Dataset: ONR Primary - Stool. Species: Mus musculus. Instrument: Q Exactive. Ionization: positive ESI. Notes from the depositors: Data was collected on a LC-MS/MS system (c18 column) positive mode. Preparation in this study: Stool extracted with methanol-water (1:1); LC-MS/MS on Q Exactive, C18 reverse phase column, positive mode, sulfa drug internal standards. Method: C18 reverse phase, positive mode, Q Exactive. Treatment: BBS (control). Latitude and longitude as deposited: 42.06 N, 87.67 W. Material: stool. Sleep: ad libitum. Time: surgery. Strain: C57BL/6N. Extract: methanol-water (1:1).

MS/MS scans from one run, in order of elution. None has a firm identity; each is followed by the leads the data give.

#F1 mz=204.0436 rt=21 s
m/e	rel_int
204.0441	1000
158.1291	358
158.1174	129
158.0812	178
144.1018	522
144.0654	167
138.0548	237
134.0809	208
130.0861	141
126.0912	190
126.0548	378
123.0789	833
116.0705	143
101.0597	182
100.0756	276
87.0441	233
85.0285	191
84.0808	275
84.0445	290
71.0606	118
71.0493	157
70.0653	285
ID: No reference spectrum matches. Formula: undetermined. By mass alone: 144.0654 C6H10NO3+, 138.0548 C7H8NO2+, 126.0548 C6H8NO2+, 116.0705 C5H10NO2+, 101.0597 C5H9O2+, 100.0756 C5H10NO+, 87.0441 C4H7O2+, 85.0285 C4H5O2+, 84.0808 C5H10N+, 84.0445 C4H6NO+, 71.0606 C3H7N2+, 71.0493 C4H7O+, 70.0653 C4H8N+. Possible markers: 84.0808 (lysine or pipecolate immonium), 84.0445 (glutamate or glutamine fragment), 70.0653 (proline immonium).

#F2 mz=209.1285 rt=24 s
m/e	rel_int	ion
209.1282	1000	C11H17N2O2+ precursor
192.1016	96	C11H14NO2+ (NH3 lost)
192.0652	168
164.0703	357	C9H10NO2+ (C2H7N lost)
163.0953	92
162.0912	354	C10H12NO+ (CH5NO lost)
150.0550	177	C8H8NO2+ (C3H9N lost)
149.0594	71	C9H9O2+ (C2H8N2 lost)
137.0454	88
124.0391	87	C6H6NO2+ (C5H11N lost)
123.0916	143	C7H11N2+ (C4H6O2 lost)
121.0648	125	C8H9O+ (C3H8N2O lost)
120.0807	94	C8H10N+ (C3H7NO2 lost)
114.0914	121	C6H12NO+ (C5H5NO lost)
110.0600	545	C6H8NO+ (C5H9NO lost)
109.0760	679	C6H9N2+
101.0596	834	C5H9O2+
87.0442	157	C4H7O2+
84.0808	188	C5H10N+
83.0491	228	C5H7O+
70.0654	130	C4H8N+
55.0547	427	C4H7+
ID: Tentative composition C11H17N2O2+. Estimated probability 0.84.

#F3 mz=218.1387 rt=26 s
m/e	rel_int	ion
218.1383	807	C10H20NO4+ precursor
200.1278	102	C10H18NO3+ (H2O lost)
175.1059	100
174.1024	1000
172.1335	159	C9H18NO2+ (CH2O2 lost)
172.0966	97	C8H14NO3+ (C2H6O lost)
172.0421	135
158.1175	749	C8H16NO2+ (C2H4O2 lost)
140.1069	152	C8H14NO+ (C2H6O3 lost)
138.0547	281	C7H8NO2+ (C3H12O2 lost)
130.0865	93	C6H12NO2+ (C4H8O2 lost)
126.0548	221
118.0861	94	C5H12NO2+
116.0707	107	C5H10NO2+
112.1117	92	C7H14N+
101.0596	289	C5H9O2+
95.0603	330
84.0809	279	C5H10N+
84.0444	141	C4H6NO+
80.0498	170	C5H6N+
72.0810	532	C4H10N+
55.0547	103	C4H7+
ID: Ion formula C10H20NO4+; adduct and structure open. Likely class: Carboxylic acids and derivatives. Estimated probability 0.99.

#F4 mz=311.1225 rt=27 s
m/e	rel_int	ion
311.1236	690	C14H19N2O6+ precursor
294.1347	255
293.1468	93
293.1146	119
267.1711	84
267.1344	111	C13H19N2O4+ (CO2 lost)
266.1027	92	C13H16NO5+ (CH3NO lost)
265.1544	123
213.1237	116	C10H17N2O3+ (C4H2O3 lost)
166.0609	308
151.0862	95	C8H11N2O+
130.0862	551	C6H12NO2+
128.0704	93	C6H10NO2+
122.0712	226
120.0808	108	C8H10N+ phenylalanine immonium
118.0862	94	C5H12NO2+
110.0711	117
101.0597	265	C5H9O2+
86.0965	84	C5H12N+
84.0808	1000	C5H10N+
72.0810	109	C4H10N+
70.0654	370	C4H8N+
ID: Likely Glutamyltyrosine, NC(CCC(=O)NC(Cc1ccc(O)cc1)C(=O)O)C(=O)O (C14H18N2O6, [M+H]+). Likely class: Carboxylic acids and derivatives. This scan alone may not settle the call. Estimated probability 0.78.
Possible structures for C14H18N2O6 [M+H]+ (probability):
  Glutamyltyrosine, NC(CCC(=O)NC(Cc1ccc(O)cc1)C(=O)O)C(=O)O, p=0.78
  none of these, p=0.22

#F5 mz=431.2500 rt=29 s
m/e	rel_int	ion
431.2473	304	C19H35N4O7+ precursor
420.8900	62
326.2097	50
262.3019	45
256.1082	57
225.1248	62
215.1390	1000	C10H19N2O3+
188.1839	44
173.1279	85	C8H17N2O2+
156.0763	57	C6H10N3O2+
130.0862	54	C6H12NO2+
129.1028	44	C6H13N2O+
127.1229	91	C7H15N2+
110.0965	271	C7H12N+
110.0707	52	C5H8N3+
101.9894	50
84.0809	282	C5H10N+
72.0810	74	C4H10N+
70.0654	210	C4H8N+
ID: Tentative composition C19H35N4O7+. The call may need more than this one scan. Estimated probability 0.61.

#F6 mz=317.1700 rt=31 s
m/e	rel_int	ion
317.1704	260	C14H25N2O6+ precursor
300.1784	56
254.1749	168
224.0920	233	C11H14NO4+ (C3H11NO2 lost)
215.1387	44	C10H19N2O3+
185.1039	45
169.0509	50
156.1032	49
154.0856	47	C8H12NO2+
133.0311	79
130.0861	830	C6H12NO2+
129.1026	51	C6H13N2O+
128.0704	45	C6H10NO2+
116.0706	83	C5H10NO2+
110.9155	38
110.0712	50
101.0594	62	C5H9O2+
100.0757	214	C5H10NO+
86.0964	184	C5H12N+
84.0808	1000	C5H10N+
72.0811	212	C4H10N+
70.0655	257	C4H8N+
ID: Tentative composition C14H25N2O6+. Estimated probability 0.74.

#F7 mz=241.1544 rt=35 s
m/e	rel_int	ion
241.1541	1000	C12H21N2O3+ precursor
224.0913	246
223.1430	20	C12H19N2O2+ (H2O lost)
223.0726	20
195.1492	19	C11H19N2O+ (CH2O2 lost)
181.0465	24
178.0858	77	C10H12NO2+ (C2H9NO lost)
153.0516	26
142.0323	25
141.1021	184	C7H13N2O+
140.0703	20	C7H10NO2+
128.0707	53	C6H10NO2+
126.0907	17	C7H12NO+
124.0391	33	C6H6NO2+
112.0368	61
101.0595	27	C5H9O2+
84.0809	105	C5H10N+
83.0604	65	C4H7N2+
83.0491	27	C5H7O+
70.0652	17	C4H8N+
69.0701	18	C5H9+
55.0545	23	C4H7+
ID: Tentative composition C12H21N2O3+. Estimated probability 0.53.

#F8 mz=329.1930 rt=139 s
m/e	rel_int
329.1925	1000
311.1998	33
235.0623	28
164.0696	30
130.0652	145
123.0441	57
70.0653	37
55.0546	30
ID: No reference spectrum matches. Formula: undetermined. By mass alone: 130.0652 C9H8N+, 123.0441 C7H7O2+, 70.0653 C4H8N+, 55.0546 C4H7+. Possible markers: 130.0652 (indole methylene), 70.0653 (proline immonium).

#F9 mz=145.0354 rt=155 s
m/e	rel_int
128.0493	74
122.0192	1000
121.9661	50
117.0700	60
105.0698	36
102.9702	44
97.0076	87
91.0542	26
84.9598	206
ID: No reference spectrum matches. Formula: undetermined.

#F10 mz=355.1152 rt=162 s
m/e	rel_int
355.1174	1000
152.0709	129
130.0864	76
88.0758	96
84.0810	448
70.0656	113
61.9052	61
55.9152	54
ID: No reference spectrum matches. Formula: undetermined. By mass alone: 152.0709 C8H10NO2+, 130.0864 C6H12NO2+, 88.0758 C4H10NO+, 84.0810 C5H10N+, 70.0656 C4H8N+. Possible markers: 84.0810 (lysine or pipecolate immonium), 70.0656 (proline immonium).

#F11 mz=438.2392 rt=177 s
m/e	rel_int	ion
438.2401	413	C25H32N3O4+ precursor
422.1607	150
323.0899	179
298.1060	58	C17H16NO4+
293.2034	44
292.2014	727	C16H26N3O2+
291.0645	73
275.1740	223
274.1903	73	C16H24N3O+
256.0599	298	C14H10NO4+
249.0144	32
221.1287	62	C12H17N2O2+
218.1175	50	C13H16NO2+
204.1017	902	C12H14NO2+
203.1169	54	C12H15N2O+
201.0545	362	C12H9O3+
147.0441	1000	C9H7O2+
116.0697	35
112.1122	35
84.0804	81	C5H10N+
72.0810	442	C4H10N+
70.0655	36
ID: Tentatively Dicoumaroyl Spermidine, O=C(C=Cc1ccc(O)cc1)NCCCCNCCCNC(=O)C=Cc1ccc(O)cc1 (C25H31N3O4, [M+H]+). Estimated probability 0.50.
Possible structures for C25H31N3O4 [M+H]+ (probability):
  Dicoumaroyl Spermidine, O=C(C=Cc1ccc(O)cc1)NCCCCNCCCNC(=O)C=Cc1ccc(O)cc1, p=0.50
  O=C1CC(c2ccc(O)cc2)NCCCN(C(=O)C=Cc2ccc(O)cc2)CCCCN1, p=0.09
  O=C1CC(c2ccc(O)cc2)NCCCCN(C(=O)C=Cc2ccc(O)cc2)CCCN1 (in silico), p=0.03
  none of these, p=0.38

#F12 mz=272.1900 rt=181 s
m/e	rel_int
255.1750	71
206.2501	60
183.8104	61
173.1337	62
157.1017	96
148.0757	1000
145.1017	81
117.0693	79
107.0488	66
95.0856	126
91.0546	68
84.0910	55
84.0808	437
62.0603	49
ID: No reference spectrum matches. Formula: undetermined. By mass alone: 95.0856 C7H11+, 84.0808 C5H10N+. Possible markers: 84.0808 (lysine or pipecolate immonium).

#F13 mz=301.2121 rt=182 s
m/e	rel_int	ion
301.2125	570	C15H29N2O4+ precursor
255.2071	344	C14H27N2O2+ (CH2O2 lost)
237.1961	403	C14H25N2O+ (CH2O2 + H2O lost)
220.1345	65
173.1279	70	C8H17N2O2+
138.0912	92	C8H12NO+
133.1013	63	C10H13+
130.0860	123	C6H12NO2+
121.1014	86	C9H13+
121.0647	794	C8H9O+
119.0855	72	C9H11+
95.0859	68	C7H11+
95.0495	55	C6H7O+
93.0014	52
90.9672	52
86.0964	60	C5H12N+
84.0809	1000	C5H10N+
83.0491	98	C5H7O+
81.0697	73	C6H9+
67.0546	59	C5H7+
55.0546	70	C4H7+
ID: Ion C15H29N2O4+, likely [M+H]+ of C15H28N2O4; structure open. Likely class: Carboxylic acids and derivatives. Estimated probability 0.79.
Possible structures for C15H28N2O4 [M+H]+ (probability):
  6-amino-2-(9-oxononanoylamino)hexanoic acid, NCCCCC(NC(=O)CCCCCCCC=O)C(=O)O, p=0.08
  6-amino-2-(8-oxononanoylamino)hexanoic acid, CC(=O)CCCCCCC(=O)NC(CCCCN)C(=O)O, p=0.04
  none of these, p=0.88

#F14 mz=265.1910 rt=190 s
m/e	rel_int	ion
265.1908	1000	C15H25N2O2+ precursor
247.1328	27
247.0753	79
209.1284	27	C11H17N2O2+ (C4H8 lost)
166.1233	22
165.1386	562	C10H17N2+
164.1435	24	C11H18N+
149.0959	16
133.0649	21
131.0857	17
122.0711	18
121.0648	26	C8H9O+
109.0760	36	C6H9N2+
107.0493	32	C7H7O+
101.0597	462	C5H9O2+
95.0855	25	C7H11+
84.0809	22
83.0492	69	C5H7O+
81.0700	28	C6H9+
70.0653	20
59.0497	23	C3H7O+
55.0547	214	C4H7+
ID: Tentative composition C15H25N2O2+. Estimated probability 0.63.

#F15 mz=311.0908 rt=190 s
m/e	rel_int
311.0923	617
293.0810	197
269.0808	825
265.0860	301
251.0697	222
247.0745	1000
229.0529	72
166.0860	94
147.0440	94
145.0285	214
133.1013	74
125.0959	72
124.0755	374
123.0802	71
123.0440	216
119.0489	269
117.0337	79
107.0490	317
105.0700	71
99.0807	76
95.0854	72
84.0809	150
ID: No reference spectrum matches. Tentative formulas, best first: C10H19N2O7S+ (score 0.10, explains 100%). Mass differences fit C2H2O to 269.0808, CH2O2 to 265.0860, C2H4O2 to 251.0697, CH2O2 + H2O to 247.0745. By mass alone: 133.1013 C10H13+, 125.0959 C8H13O+, 124.0755 C7H10NO+, 123.0802 C8H11O+, 123.0440 C7H7O2+, 107.0490 C7H7O+, 105.0700 C8H9+, 99.0807 C6H11O+, 95.0854 C7H11+, 84.0809 C5H10N+.

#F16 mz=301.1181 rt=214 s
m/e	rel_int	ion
283.2060	209
283.1080	549	C16H15N2O3+ (H2O lost)
255.2116	104
255.1132	570	C15H15N2O2+ (CH2O2 lost)
241.1958	97
241.0965	1000	C14H13N2O2+ (C2H4O2 lost)
240.0907	91
229.0972	121	C13H13N2O2+ (C3H4O2 lost)
227.1174	90	C14H15N2O+ (C2H2O3 lost)
226.0731	119	C13H10N2O2+•
213.1020	101	C13H13N2O+ (C3H4O3 lost)
185.1327	80	C14H17+
159.1169	226	C12H15+
148.0762	128	C9H10NO+
145.1010	92	C11H13+
133.1011	102	C10H13+
121.1007	183	C9H13+
109.1011	221	C8H13+
107.0858	87	C8H11+
95.0857	127	C7H11+
93.0698	80	C7H9+
84.0808	109	C5H10N+
ID: Ion C16H17N2O4+, likely [M+H]+ of C16H16N2O4; structure open. This scan alone may not settle the call. Estimated probability 0.81.

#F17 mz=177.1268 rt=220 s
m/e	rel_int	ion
177.1275	697	C12H17O+ precursor
159.1174	176	C12H15+ (H2O lost)
159.0813	65
149.1323	65	C11H17+ (CO lost)
149.0600	242
145.0283	1000
136.0751	73
135.1168	167	C10H15+ (C2H2O lost)
135.0802	69	C9H11O+ (C3H6 lost)
131.0857	275	C10H11+ (C2H6O lost)
121.1011	381	C9H13+ (C3H4O lost)
121.0648	69	C8H9O+ (C4H8 lost)
119.0856	87	C9H11+ (C3H6O lost)
119.0491	215	C8H7O+ (C4H10 lost)
117.0695	66	C9H9+ (C3H8O lost)
117.0336	417
107.0855	211	C8H11+ (C4H6O lost)
105.0697	67	C8H9+ (C4H8O lost)
95.0854	97	C7H11+ (C5H6O lost)
93.0699	274	C7H9+ (C5H8O lost)
91.0543	89	C7H7+ (C5H10O lost)
81.0699	171	C6H9+ (C6H8O lost)
ID: Ion formula C12H17O+; adduct and structure open. Estimated probability 1.00.

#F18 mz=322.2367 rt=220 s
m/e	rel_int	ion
322.2373	1000	C19H32NO3+ precursor
303.1686	36
278.2111	38	C17H28NO2+ (C2H4O lost)
275.1743	42
260.2005	63	C17H26NO+ (C2H6O2 lost)
197.0999	15
196.0965	51	C10H14NO3+
179.0894	38
178.0858	113	C10H12NO2+
169.1053	54
168.1017	216	C9H14NO2+
151.0947	46
150.0912	191	C9H12NO+
136.0754	48	C8H10NO+
133.1008	14	C10H13+
126.0913	92	C7H12NO+
109.0842	17
108.0808	105	C7H10N+
95.0853	29	C7H11+
83.0856	38	C6H11+
81.0699	29	C6H9+
55.0547	26	C4H7+
ID: Tentative composition C19H32NO3+. Estimated probability 0.53.

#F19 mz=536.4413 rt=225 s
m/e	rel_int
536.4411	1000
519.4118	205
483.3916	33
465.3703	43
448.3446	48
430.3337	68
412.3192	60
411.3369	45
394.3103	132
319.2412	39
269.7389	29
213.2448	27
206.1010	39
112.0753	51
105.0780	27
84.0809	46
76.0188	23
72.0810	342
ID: Ion C31H58N3O4+, likely [M+H]+ of C31H57N3O4; structure open.

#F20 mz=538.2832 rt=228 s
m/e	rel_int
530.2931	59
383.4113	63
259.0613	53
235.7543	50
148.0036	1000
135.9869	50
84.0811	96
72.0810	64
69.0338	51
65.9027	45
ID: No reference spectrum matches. Formula: undetermined. By mass alone: 84.0811 C5H10N+, 72.0810 C4H10N+, 69.0338 C4H5O+.

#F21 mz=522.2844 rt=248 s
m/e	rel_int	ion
520.5345	30
486.2646	320
349.9449	32
191.7874	30
163.1126	31
148.0038	1000
124.0868	47
123.0793	56
122.0715	149	C8H10O+•
121.1007	24
110.0713	44
84.0810	49	C5H10N+
ID: Ion C26H45NNaO6S+, likely [M+Na]+ of C26H45NO6S; structure open. Likely class: Steroids and steroid derivatives. Estimated probability 0.82.
Possible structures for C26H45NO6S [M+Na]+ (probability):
  Taurodeoxycholic acid, CC(CCC(=O)NCCS(=O)(=O)O)C1CCC2C3CCC4CC(O)CCC4(C)C3CC(O)C12C, p=0.23
  CC(CCC(=O)NCCS(=O)(=O)O)C1CCC2C1C(C)CC1C2C(O)CC2CC(O)CCC21C, p=0.06
  none of these, p=0.71

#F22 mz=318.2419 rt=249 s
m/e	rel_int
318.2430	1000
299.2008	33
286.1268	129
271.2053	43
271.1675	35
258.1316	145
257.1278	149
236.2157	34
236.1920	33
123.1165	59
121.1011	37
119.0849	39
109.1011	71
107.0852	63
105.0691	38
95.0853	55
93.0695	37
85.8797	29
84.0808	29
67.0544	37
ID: Tentative composition C20H32NO2+.
